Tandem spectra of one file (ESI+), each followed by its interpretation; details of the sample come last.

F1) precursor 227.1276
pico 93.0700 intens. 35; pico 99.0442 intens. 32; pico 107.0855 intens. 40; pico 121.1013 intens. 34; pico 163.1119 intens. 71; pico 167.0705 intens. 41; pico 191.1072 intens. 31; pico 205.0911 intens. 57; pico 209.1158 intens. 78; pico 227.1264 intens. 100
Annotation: Precursor loses 2 H2O to 191.1072, CH2O2 + H2O to 163.1119. Small ions: 163.1119 C11H15O+, 121.1013 C9H13+, 107.0855 C8H11+, 99.0442 C5H7O2+, 93.0700 C7H9+. RT 2.6 min.

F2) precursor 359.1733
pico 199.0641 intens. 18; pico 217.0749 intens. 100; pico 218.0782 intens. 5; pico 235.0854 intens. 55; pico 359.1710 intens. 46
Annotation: Likely metal adduct ion. RT 2.8 min.

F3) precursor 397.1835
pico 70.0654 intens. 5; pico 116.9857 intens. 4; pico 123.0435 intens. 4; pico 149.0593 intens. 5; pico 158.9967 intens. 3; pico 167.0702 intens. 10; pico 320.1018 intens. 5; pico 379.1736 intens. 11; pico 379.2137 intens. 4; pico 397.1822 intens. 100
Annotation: Precursor loses H2O to 379.1736. Small ions: 70.0654 C4H8N+. Possible markers: 70.0654 (proline immonium). RT 2.8 min.

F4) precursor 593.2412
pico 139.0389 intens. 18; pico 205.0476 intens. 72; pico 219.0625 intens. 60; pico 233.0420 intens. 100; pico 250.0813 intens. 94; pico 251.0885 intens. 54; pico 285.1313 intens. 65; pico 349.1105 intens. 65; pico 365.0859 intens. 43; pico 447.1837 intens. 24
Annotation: Precursor loses C6H10O4 to 447.1837. Small ions: 139.0389 C7H7O3+. RT 2.6 min.

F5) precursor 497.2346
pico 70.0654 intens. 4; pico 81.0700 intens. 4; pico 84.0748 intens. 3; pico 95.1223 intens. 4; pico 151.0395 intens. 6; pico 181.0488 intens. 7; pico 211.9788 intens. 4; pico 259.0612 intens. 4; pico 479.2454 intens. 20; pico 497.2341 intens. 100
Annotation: Small ions: 81.0700 C6H9+, 70.0654 C4H8N+. Possible markers: 70.0654 (proline immonium). RT 2.7 min.

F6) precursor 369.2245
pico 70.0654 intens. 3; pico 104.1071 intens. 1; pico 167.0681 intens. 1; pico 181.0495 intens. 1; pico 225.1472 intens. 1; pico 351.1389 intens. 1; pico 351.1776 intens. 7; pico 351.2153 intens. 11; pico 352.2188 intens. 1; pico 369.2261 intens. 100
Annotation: Precursor loses H2O to 351.2153. Small ions: 104.1071 C5H14NO+, 70.0654 C4H8N+. Possible markers: 70.0654 (proline immonium). RT 2.6 min.

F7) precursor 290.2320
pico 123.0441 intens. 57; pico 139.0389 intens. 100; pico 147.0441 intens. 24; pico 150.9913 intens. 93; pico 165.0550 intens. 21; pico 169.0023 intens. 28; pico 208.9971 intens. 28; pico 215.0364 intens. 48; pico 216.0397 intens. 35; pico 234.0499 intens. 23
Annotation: Not annotated. RT 2.7 min.

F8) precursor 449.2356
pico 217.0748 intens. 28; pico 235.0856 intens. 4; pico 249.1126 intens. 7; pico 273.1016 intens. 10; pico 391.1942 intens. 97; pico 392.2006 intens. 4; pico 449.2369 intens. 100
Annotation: Ion C19H38NaO10+, likely [M+Na]+ of C19H38O10; structure open. This ion alone may not settle the call. RT 2.7 min.
Peaks:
391.1942 = C16H32NaO9+ loss of C3H6O
449.2369 = precursor

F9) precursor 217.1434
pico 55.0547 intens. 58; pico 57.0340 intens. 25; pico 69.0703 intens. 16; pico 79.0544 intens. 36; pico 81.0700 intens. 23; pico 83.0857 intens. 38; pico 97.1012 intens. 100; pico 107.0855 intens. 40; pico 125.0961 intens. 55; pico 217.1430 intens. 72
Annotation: Tentatively the lipid MG 8:0;O (C11H22O5, [M+H-H2O]+). RT 2.6 min.
Peaks:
55.0547 = C4H7+
57.0340 = C3H5O+
69.0703 = C5H9+
79.0544 = C6H7+
81.0700 = C6H9+
83.0857 = C6H11+
97.1012 = C7H13+
107.0855 = C8H11+
125.0961 = C8H13O+ loss of C3H8O3
217.1430 = precursor

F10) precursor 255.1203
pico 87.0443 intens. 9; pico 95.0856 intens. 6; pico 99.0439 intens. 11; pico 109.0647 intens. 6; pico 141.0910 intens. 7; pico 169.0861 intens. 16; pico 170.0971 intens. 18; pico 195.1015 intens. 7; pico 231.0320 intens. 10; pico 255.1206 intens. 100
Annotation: Small ions: 141.0910 C8H13O2+, 99.0439 C5H7O2+, 95.0856 C7H11+, 87.0443 C4H7O2+. RT 2.6 min.

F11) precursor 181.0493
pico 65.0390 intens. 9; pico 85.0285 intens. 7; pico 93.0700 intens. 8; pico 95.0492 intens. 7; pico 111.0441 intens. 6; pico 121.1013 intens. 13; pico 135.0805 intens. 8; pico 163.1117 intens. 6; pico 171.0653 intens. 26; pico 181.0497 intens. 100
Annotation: The ion is C9H9O4+. Possibly formed in the source. RT 2.6 min.
Peaks:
65.0390 = C5H5+
85.0285 = C4H5O2+ loss of C5H4O2
93.0700 = C7H9+ loss of C2O4
95.0492 = C6H7O+ loss of C3H2O3
111.0441 = C6H7O2+ loss of C3H2O2
181.0497 = precursor

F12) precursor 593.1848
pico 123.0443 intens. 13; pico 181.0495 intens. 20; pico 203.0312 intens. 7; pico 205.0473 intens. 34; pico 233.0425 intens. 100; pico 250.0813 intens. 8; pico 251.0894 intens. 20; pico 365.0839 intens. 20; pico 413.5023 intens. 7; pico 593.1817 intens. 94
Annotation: Ion C26H34NaO14+, likely [M+Na]+ of C26H34O14; structure open. RT 2.7 min.
Peaks:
123.0443 = C7H7O2+
181.0495 = C9H9O4+
203.0312 = C9H8NaO4+
205.0473 = C9H10NaO4+
233.0425 = C10H10NaO5+
251.0894 = C11H16NaO5+
365.0839 = C15H18NaO9+
593.1817 = precursor

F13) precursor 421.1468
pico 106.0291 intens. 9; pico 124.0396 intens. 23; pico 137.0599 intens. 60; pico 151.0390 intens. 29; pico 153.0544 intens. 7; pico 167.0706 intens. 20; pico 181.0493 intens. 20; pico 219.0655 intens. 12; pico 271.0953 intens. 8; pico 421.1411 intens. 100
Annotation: Small ions: 167.0706 C9H11O3+, 124.0396 C6H6NO2+. RT 2.6 min.

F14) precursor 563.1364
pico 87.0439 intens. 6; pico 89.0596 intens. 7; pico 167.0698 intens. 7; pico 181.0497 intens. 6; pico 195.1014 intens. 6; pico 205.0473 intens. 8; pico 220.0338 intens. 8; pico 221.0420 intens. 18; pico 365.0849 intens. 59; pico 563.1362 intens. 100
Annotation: [M+Na]+ of C24H28O14; a weak lead is COc1cc(C(=O)OCC2OC(Oc3c(OC)cc(C(=O)O)cc3OC)C(O)C(O)C2O)cc(OC)c1O or something close to it. Likely class: Tannins. RT 2.8 min.
Peaks:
87.0439 = C4H7O2+
89.0596 = C4H9O2+
167.0698 = C9H11O3+
181.0497 = C9H9O4+
195.1014 = C11H15O3+
205.0473 = C9H10NaO4+
220.0338 = C9H9NaO5+•
221.0420 = C9H10NaO5+
365.0849 = C15H18NaO9+
563.1362 = precursor
Chance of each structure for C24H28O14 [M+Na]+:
COc1cc(C(=O)OCC2OC(Oc3c(OC)cc(C(=O)O)cc3OC)C(O)C(O)C2O)cc(OC)c1O, p=0.60
COc1cc(C(=O)OCC2OC(OC(=O)c3cc(OC)c(O)c(OC)c3)C(O)C(O)C2O)cc(OC)c1O, p=0.12
none of these, p=0.28

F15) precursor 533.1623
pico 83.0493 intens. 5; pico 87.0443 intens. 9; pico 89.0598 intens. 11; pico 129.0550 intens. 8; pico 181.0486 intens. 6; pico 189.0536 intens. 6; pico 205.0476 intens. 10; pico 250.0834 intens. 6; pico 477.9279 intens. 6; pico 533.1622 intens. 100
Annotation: Best ion formula, uncertain: C24H30NaO12+. RT 2.8 min.
Peaks:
83.0493 = C5H7O+
87.0443 = C4H7O2+
89.0598 = C4H9O2+
129.0550 = C6H9O3+
205.0476 = C9H10NaO4+
250.0834 = C13H14O5+•
533.1622 = precursor

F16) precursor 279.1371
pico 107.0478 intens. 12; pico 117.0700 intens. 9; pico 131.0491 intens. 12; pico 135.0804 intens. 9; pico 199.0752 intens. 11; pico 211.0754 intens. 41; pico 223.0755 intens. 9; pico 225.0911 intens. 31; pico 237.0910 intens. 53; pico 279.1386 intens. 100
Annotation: Ion C19H19O2+, likely [M+H]+ of C19H18O2; structure open. RT 2.8 min.
Peaks:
117.0700 = C9H9+
131.0491 = C9H7O+
135.0804 = C9H11O+
199.0752 = C13H11O2+ loss of C6H8
211.0754 = C14H11O2+ loss of C5H8
223.0755 = C15H11O2+ loss of C4H8
225.0911 = C15H13O2+ loss of C4H6
237.0910 = C16H13O2+ loss of C3H6
279.1386 = precursor
Chance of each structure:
Oc1ccc2cc1Oc1ccc(cc1)CCC=CC=CC2 as [M+H]+, p=0.21
Oc1ccc2cc1Oc1ccc(cc1)CCC=CC(O)CC2 as [M+H-H2O]+, p=0.04
none of these, p=0.75

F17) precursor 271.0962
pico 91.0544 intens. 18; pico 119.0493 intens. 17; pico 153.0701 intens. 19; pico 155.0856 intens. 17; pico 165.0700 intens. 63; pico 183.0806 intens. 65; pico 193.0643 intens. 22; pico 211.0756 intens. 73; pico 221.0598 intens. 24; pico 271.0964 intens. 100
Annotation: [M+H]+ of C16H14O4; a weak lead is COc1cc(C=Cc2ccc(O)c(C=O)c2)ccc1O or something close to it. Likely class: Stilbenes. RT 2.6 min.
Peaks:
91.0544 = C7H7+
119.0493 = C8H7O+
153.0701 = C12H9+
155.0856 = C12H11+
165.0700 = C13H9+
183.0806 = C13H11O+ loss of C3H4O3
193.0643 = C14H9O+ loss of C2H6O3
211.0756 = C14H11O2+ loss of C2H4O2
221.0598 = C15H9O2+ loss of CH6O2
271.0964 = precursor
Chance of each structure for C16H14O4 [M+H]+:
COc1cc(C=Cc2ccc(O)c(C=O)c2)ccc1O, p=0.12
COc1cc(C=Cc2ccc(O)cc2)cc(C=O)c1O (in silico), p=0.05
none of these, p=0.83

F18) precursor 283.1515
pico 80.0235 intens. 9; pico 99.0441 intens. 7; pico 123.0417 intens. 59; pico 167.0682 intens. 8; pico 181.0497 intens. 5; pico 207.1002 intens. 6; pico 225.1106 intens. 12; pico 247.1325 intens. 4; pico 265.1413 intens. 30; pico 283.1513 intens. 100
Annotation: Best ion formula, uncertain: C13H24NaO5+. This spectrum alone may not be enough to confirm it. RT 2.9 min.
Peaks:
99.0441 = C5H7O2+
123.0417 = C5H8NaO2+
167.0682 = C7H12NaO3+
207.1002 = C10H16NaO3+ loss of C3H8O2
225.1106 = C10H18NaO4+ loss of C3H6O
265.1413 = C13H22NaO4+ loss of H2O
283.1513 = precursor

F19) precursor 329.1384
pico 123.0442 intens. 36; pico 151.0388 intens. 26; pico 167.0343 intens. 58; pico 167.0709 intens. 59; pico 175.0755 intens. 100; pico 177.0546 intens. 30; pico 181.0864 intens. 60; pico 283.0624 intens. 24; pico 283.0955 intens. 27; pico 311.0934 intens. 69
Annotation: Best ion formula, uncertain: C19H21O5+. This ion alone may not settle the call. RT 2.7 min.
Peaks:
123.0442 = C7H7O2+
151.0388 = C8H7O3+
167.0343 = C8H7O4+
167.0709 = C9H11O3+
175.0755 = C11H11O2+
177.0546 = C10H9O3+
181.0864 = C10H13O3+

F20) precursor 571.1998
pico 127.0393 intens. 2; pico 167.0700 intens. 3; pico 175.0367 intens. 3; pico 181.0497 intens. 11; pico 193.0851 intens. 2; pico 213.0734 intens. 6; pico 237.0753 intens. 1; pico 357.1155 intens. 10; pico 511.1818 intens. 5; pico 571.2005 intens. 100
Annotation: Ion C24H36NaO14+, likely [M+Na]+ of C24H36O14; structure open. RT 2.7 min.
Peaks:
127.0393 = C6H7O3+
167.0700 = C9H11O3+
175.0367 = C8H8NaO3+
181.0497 = C9H9O4+
193.0851 = C11H13O3+
213.0734 = C8H14NaO5+
237.0753 = C12H13O5+
357.1155 = C14H22NaO9+
511.1818 = C24H31O12+ loss of H5NaO2
571.2005 = precursor

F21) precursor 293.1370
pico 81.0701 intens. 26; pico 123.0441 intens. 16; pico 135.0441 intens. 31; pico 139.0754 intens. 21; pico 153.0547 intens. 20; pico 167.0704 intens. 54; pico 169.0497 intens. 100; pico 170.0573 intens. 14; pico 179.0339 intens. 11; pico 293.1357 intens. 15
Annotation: Best ion formula, uncertain: C14H22NaO5+. This ion alone may not settle the call. RT 2.7 min.
Peaks:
81.0701 = C6H9+
123.0441 = C7H7O2+
135.0441 = C8H7O2+
139.0754 = C8H11O2+
153.0547 = C8H9O3+
167.0704 = C9H11O3+
169.0497 = C8H9O4+
170.0573 = C8H10O4+•
293.1357 = precursor

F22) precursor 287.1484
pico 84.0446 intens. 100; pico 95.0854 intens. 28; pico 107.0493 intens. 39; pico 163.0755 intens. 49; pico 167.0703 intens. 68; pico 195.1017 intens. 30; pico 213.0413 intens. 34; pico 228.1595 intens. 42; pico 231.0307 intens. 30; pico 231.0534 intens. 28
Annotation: Ion C14H23O6+, likely [M+H]+ of C14H22O6; structure open. RT 2.7 min.

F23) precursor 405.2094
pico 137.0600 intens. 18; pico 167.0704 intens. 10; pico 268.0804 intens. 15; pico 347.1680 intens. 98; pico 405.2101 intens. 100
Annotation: Ion C17H34NaO9+, likely [M+Na]+ of C17H34O9; structure open. This ion alone may not settle the call. RT 2.6 min.
Peaks:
137.0600 = C8H9O2+
167.0704 = C9H11O3+
347.1680 = C14H28NaO8+ loss of C3H6O
405.2101 = precursor

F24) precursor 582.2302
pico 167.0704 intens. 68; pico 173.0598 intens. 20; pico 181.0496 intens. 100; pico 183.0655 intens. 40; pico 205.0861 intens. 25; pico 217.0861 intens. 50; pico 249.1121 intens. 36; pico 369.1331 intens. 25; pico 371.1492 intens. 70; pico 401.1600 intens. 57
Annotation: Ranked ion formulas (unconfirmed): C29H37NNaO10+ 0.13. RT 2.8 min.

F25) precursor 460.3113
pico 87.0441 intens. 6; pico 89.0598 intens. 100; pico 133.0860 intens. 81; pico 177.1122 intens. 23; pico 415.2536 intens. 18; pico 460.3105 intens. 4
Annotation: [M+NH4]+ of C20H42O10; best candidate, uncertain: PEG-10EO, CCOCCOCCOCCOCCOCCOCCOCCOCCOCCO. RT 2.6 min.
Peaks:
87.0441 = C4H7O2+
89.0598 = C4H9O2+
133.0860 = C6H13O3+
177.1122 = C8H17O4+
415.2536 = C18H39O10+ loss of C2H7N
460.3105 = precursor
Chance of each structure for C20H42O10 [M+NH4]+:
PEG-10EO, CCOCCOCCOCCOCCOCCOCCOCCOCCOCCO, p=0.55
none of these, p=0.45

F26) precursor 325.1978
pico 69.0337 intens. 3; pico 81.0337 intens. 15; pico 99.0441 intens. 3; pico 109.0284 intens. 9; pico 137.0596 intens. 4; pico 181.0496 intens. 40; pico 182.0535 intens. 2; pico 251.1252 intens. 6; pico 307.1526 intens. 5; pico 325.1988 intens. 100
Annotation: Small ions: 109.0284 C6H5O2+, 99.0441 C5H7O2+, 81.0337 C5H5O+, 69.0337 C4H5O+. RT 2.8 min.

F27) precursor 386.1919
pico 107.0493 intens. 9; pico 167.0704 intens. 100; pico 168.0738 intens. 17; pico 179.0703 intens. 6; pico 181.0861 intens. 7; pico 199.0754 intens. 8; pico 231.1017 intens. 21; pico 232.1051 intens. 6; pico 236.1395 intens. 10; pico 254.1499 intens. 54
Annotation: Ion C17H28N3O7+, likely [M+H]+ of C17H27N3O7; structure open. A better scan would help confirm this. RT 2.7 min.
Peaks:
107.0493 = C7H7O+
167.0704 = C9H11O3+
179.0703 = C10H11O3+
181.0861 = C10H13O3+
199.0754 = C13H11O2+
231.1017 = C14H15O3+
236.1395 = C12H18N3O2+
254.1499 = C12H20N3O3+

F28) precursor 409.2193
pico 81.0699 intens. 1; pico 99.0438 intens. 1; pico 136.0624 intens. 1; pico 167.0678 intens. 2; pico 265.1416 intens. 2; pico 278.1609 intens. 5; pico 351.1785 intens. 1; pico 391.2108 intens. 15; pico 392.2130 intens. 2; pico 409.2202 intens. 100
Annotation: Ion C20H34NaO7+, likely [M+Na]+ of C20H34O7; structure open. A better scan would help confirm this. RT 2.8 min.
Peaks:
81.0699 = C6H9+
99.0438 = C5H7O2+
167.0678 = C7H12NaO3+
265.1416 = C13H22NaO4+
351.1785 = C17H28NaO6+ loss of C3H6O
391.2108 = C20H32NaO6+ loss of H2O
409.2202 = precursor
Chance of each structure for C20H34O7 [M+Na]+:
Rhodojaponin VI, CC1(O)CC23CC(O)C4(O)C(C(O)C(O)C4(C)C)C(C)(O)C2CCC1C3O, p=0.07
Kalmitoxin I, CC1(O)CC23C(O)C1CCC2C(C)(O)C1CC(O)C(C)(C)C1(O)C(O)C3O, p=0.06
none of these, p=0.87

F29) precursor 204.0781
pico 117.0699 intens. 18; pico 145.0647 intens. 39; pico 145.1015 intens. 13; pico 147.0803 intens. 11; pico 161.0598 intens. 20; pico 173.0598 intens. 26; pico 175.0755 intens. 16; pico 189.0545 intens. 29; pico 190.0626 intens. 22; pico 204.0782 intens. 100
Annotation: Ranked ion formulas (unconfirmed): C8H15NO3P+ 0.38. RT 2.8 min.

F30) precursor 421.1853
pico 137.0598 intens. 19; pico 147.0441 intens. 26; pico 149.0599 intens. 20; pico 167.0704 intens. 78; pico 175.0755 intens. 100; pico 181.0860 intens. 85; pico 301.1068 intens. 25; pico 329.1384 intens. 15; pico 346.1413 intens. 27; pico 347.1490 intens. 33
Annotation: Ion C22H29O8+, likely [M+H]+ of C22H28O8; structure open. RT 2.7 min.
Peaks:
137.0598 = C8H9O2+
147.0441 = C9H7O2+
149.0599 = C9H9O2+
167.0704 = C9H11O3+
175.0755 = C11H11O2+
181.0860 = C10H13O3+
301.1068 = C17H17O5+
329.1384 = C19H21O5+ loss of C3H8O3
346.1413 = C19H22O6+•
347.1490 = C19H23O6+ loss of C3H6O2

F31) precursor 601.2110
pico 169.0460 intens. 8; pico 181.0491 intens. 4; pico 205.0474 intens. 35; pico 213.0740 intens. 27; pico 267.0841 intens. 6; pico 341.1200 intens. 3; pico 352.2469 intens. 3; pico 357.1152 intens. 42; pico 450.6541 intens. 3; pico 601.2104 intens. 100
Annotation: Best ion formula, uncertain: C25H38NaO15+. RT 2.6 min.
Peaks:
181.0491 = C9H9O4+
205.0474 = C9H10NaO4+
213.0740 = C8H14NaO5+
267.0841 = C11H16NaO6+
341.1200 = C14H22NaO8+
357.1152 = C14H22NaO9+
601.2104 = precursor

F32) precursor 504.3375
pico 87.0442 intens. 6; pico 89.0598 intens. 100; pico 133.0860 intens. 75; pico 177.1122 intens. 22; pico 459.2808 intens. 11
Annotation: [M+NH4]+ of C22H46O11; best candidate, uncertain: CCOCCOCCOCCOCCOCCOCCOCCOCCOCCOCCO. Likely class: Organooxygen compounds. RT 2.7 min.
Peaks:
87.0442 = C4H7O2+
89.0598 = C4H9O2+
133.0860 = C6H13O3+
177.1122 = C8H17O4+
459.2808 = C20H43O11+ loss of C2H7N
Chance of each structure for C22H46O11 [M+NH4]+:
CCOCCOCCOCCOCCOCCOCCOCCOCCOCCOCCO, p=0.64
OCCOCCOCCOCCOCCCCOCCOCCOCCOCCOCCO, p=0.03
none of these, p=0.33

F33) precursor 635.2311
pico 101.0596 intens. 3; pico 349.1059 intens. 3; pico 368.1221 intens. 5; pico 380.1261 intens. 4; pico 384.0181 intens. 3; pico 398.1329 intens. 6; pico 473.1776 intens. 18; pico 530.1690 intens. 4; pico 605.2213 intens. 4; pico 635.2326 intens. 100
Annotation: Precursor loses CH2O to 605.2213, C6H10O5 to 473.1776. Small ions: 101.0596 C5H9O2+. RT 2.7 min.

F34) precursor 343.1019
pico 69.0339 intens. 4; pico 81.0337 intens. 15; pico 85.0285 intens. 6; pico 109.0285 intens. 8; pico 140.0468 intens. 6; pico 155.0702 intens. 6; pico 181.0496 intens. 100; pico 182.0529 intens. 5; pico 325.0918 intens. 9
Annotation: [M+H-H2O]+ of C15H20O10; a weak lead is COc1cc(C(=O)OCC2OC(O)C(O)C(O)C2O)cc(OC)c1O or something close to it. Likely class: Tannins. RT 2.6 min.
Peaks:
69.0339 = C4H5O+
81.0337 = C5H5O+
85.0285 = C4H5O2+
109.0285 = C6H5O2+
155.0702 = C8H11O3+
181.0496 = C9H9O4+
325.0918 = C15H17O8+ loss of H2O
Chance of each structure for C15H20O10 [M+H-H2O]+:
COc1cc(C(=O)OCC2OC(O)C(O)C(O)C2O)cc(OC)c1O, p=0.39
Benzoic acid + 1O, 2MeO, O-Hex, COc1cc(C(=O)OC2OC(CO)C(O)C(O)C2O)cc(OC)c1O, p=0.05
none of these, p=0.56

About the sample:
Instrument: Q Exactive
Run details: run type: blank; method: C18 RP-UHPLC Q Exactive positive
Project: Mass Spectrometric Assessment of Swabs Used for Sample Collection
